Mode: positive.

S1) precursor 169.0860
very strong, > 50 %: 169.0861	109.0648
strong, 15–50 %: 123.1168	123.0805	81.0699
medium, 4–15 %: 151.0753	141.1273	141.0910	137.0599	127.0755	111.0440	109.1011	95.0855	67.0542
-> Likely formula C9H12O3 ([M+H]+, ion C9H13O3+). RT 6.2 min.
Annotated peaks: 67.0542: C5H7+; 81.0699: C6H9+ (C3H4O3 lost); 95.0855: C7H11+ (C2H2O3 lost); 109.0648: C7H9O+ (C2H4O2 lost); 111.0440: C6H7O2+ (C3H6O lost); 127.0755: C7H11O2+ (C2H2O lost); 137.0599: C8H9O2+ (CH4O lost); 141.0910: C8H13O2+ (CO lost); 151.0753: C9H11O2+ (H2O lost); 169.0861: C9H13O3+ (precursor)

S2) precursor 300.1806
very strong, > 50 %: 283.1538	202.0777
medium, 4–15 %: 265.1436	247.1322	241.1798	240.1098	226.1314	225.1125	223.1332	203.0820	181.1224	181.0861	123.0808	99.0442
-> Tentative composition C15H26NO5+. RT 6.1 min.

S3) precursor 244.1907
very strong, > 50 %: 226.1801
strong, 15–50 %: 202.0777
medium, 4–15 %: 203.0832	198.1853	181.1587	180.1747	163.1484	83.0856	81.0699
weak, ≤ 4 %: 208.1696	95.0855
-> Likely formula C13H25NO3 ([M+H]+, ion C13H26NO3+). RT 6.8 min.
Annotated peaks: 81.0699: C6H9+; 83.0856: C6H11+; 163.1484: C12H19+ (CH7NO3 lost); 180.1747: C12H22N+ (CH2O2 + H2O lost); 181.1587: C12H21O+ (CH5NO2 lost); 198.1853: C12H24NO+ (CH2O2 lost); 226.1801: C13H24NO2+ (H2O lost)

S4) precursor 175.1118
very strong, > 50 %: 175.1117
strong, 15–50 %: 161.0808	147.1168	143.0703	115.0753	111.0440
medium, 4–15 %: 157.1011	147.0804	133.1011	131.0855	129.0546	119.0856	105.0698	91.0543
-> Composition C12H15O+; not identified further. RT 5.5 min.

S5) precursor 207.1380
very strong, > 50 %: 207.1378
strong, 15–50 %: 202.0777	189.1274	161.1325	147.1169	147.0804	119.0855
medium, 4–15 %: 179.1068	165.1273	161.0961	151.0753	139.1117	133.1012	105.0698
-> Composition C13H19O2+; not identified further. RT 6.7 min.
Annotated peaks: 105.0698: C8H9+; 119.0855: C9H11+ (C4H8O2 lost); 133.1012: C10H13+ (C3H6O2 lost); 139.1117: C9H15O+ (C4H4O lost); 147.0804: C10H11O+ (C3H8O lost); 147.1169: C11H15+ (C2H4O2 lost); 151.0753: C9H11O2+ (C4H8 lost); 161.0961: C11H13O+ (C2H6O lost); 161.1325: C12H17+ (CH2O2 lost); 165.1273: C11H17O+ (C2H2O lost); 179.1068: C11H15O2+ (C2H4 lost); 189.1274: C13H17O+ (H2O lost); 207.1378: C13H19O2+ (precursor)

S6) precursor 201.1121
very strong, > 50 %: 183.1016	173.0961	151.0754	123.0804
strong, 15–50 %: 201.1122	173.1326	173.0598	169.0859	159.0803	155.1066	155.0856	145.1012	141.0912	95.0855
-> Likely formula C10H16O4 ([M+H]+, ion C10H17O4+). RT 5.2 min.
Annotated peaks: 95.0855: C7H11+; 141.0912: C8H13O2+ (C2H4O2 lost); 151.0754: C9H11O2+ (CH6O2 lost); 155.1066: C9H15O2+ (CH2O2 lost); 169.0859: C9H13O3+ (CH4O lost); 183.1016: C10H15O3+ (H2O lost); 201.1122: C10H17O4+ (precursor)

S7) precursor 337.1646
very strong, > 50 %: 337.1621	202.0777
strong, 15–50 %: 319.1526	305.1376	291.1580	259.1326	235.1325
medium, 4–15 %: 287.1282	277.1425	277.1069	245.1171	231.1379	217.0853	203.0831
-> Neutral losses: CH4O to 305.1376, CH2O2 to 291.1580, C2H4O2 to 277.1425. Candidate ion formulas, none certain: C18H25O6+, score 0.90. Top candidate: [M+H]+ of C18H24O6. If C18H25O6+: main product ions: 305.1376 C17H21O5+, 287.1282 C17H19O4+, 277.1425 C16H21O4+, 277.1069 C15H17O5+, 259.1326 C16H19O3+, 245.1171 C15H17O3+, 235.1325 C14H19O3+, 231.1379 C15H19O2+, 217.0853 C13H13O3+. RT 7.1 min.

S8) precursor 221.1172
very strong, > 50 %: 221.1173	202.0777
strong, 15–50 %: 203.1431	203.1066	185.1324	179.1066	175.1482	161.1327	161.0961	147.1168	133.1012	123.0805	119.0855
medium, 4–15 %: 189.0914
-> Composition C13H17O3+; not identified further. RT 7.5 min.
Annotated peaks: 119.0855: C9H11+; 133.1012: C10H13+ (C3H4O3 lost); 147.1168: C11H15+ (C2H2O3 lost); 161.0961: C11H13O+ (C2H4O2 lost); 179.1066: C11H15O2+ (C2H2O lost); 189.0914: C12H13O2+ (CH4O lost); 203.1066: C13H15O2+ (H2O lost); 221.1173: C13H17O3+ (precursor)

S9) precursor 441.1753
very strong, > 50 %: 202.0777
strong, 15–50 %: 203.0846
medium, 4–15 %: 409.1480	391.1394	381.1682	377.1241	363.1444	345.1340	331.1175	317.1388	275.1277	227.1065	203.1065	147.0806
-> Composition C21H29O10+; not identified further. This scan alone may not settle the call. RT 5.9 min.
Annotated peaks: 147.0806: C10H11O+; 203.1065: C13H15O2+; 227.1065: C15H15O2+; 275.1277: C16H19O4+; 317.1388: C18H21O5+; 331.1175: C18H19O6+; 345.1340: C19H21O6+ (C2H8O4 lost); 363.1444: C19H23O7+ (C2H6O3 lost); 377.1241: C19H21O8+ (C2H8O2 lost); 391.1394: C20H23O8+ (CH6O2 lost)

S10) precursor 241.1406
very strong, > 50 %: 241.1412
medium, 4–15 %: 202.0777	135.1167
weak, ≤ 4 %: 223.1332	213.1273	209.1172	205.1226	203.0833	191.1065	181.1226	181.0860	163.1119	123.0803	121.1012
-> No annotation. RT 7.5 min.

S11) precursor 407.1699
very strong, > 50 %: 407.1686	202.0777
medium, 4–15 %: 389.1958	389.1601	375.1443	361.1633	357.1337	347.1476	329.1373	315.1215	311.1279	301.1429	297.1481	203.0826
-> Likely formula C21H26O8 ([M+H]+, ion C21H27O8+). RT 6.8 min.
Annotated peaks: 297.1481: C19H21O3+; 301.1429: C18H21O4+; 311.1279: C19H19O4+ (C2H8O4 lost); 357.1337: C20H21O6+ (CH6O2 lost); 375.1443: C20H23O7+ (CH4O lost); 389.1601: C21H25O7+ (H2O lost); 407.1686: C21H27O8+ (precursor)

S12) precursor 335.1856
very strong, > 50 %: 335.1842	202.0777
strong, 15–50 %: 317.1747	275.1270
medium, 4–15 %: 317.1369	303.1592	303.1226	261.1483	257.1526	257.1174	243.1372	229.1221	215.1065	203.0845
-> Tentative composition C19H27O5+. The call may need more than this one scan. RT 7.5 min.
Annotated peaks: 215.1065: C14H15O2+; 229.1221: C15H17O2+; 243.1372: C16H19O2+ (C3H8O3 lost); 257.1174: C16H17O3+ (C3H10O2 lost); 257.1526: C17H21O2+ (C2H6O3 lost); 261.1483: C16H21O3+ (C3H6O2 lost); 275.1270: C16H19O4+ (C3H8O lost); 303.1592: C18H23O4+ (CH4O lost); 317.1747: C19H25O4+ (H2O lost); 335.1842: C19H27O5+ (precursor)

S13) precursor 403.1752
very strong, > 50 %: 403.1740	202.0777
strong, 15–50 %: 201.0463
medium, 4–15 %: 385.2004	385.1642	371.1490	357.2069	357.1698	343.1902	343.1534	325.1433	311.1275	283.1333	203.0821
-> Likely formula C22H26O7 ([M+H]+, ion C22H27O7+). RT 7.5 min.
Annotated peaks: 283.1333: C18H19O3+; 311.1275: C19H19O4+ (C3H8O3 lost); 325.1433: C20H21O4+ (C2H6O3 lost); 343.1534: C20H23O5+ (C2H4O2 lost); 357.1698: C21H25O5+ (CH2O2 lost); 371.1490: C21H23O6+ (CH4O lost); 385.1642: C22H25O6+ (H2O lost); 403.1740: C22H27O7+ (precursor)

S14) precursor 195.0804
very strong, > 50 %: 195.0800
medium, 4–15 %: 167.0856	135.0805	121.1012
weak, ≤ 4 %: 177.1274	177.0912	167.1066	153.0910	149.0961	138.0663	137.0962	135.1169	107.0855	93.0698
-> Tentative composition C14H11O+. RT 7.5 min.

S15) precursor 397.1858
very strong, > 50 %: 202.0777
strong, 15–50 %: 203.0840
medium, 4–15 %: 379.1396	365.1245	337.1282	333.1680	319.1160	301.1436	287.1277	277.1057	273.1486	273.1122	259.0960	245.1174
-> Likely formula C20H28O8 ([M+H]+, ion C20H29O8+). RT 5.9 min.
Annotated peaks: 245.1174: C15H17O3+; 273.1486: C17H21O3+; 287.1277: C17H19O4+; 301.1436: C18H21O4+ (C2H8O4 lost); 337.1282: C17H21O7+ (C3H8O lost)

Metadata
Listed for the study as a whole: Synechococcus, environmental samples
MS platform: Orbitrap Exploris 480
Study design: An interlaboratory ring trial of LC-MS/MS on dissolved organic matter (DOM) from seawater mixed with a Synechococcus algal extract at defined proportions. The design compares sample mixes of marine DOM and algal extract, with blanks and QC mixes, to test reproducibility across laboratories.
Sample metadata: method: Pos mode, MS2, Orbitrap Exploris 480, C18; material: marine DOM extract only
Dataset: DOM Interlab Ring Trial LCMS - Lab 26
Accession: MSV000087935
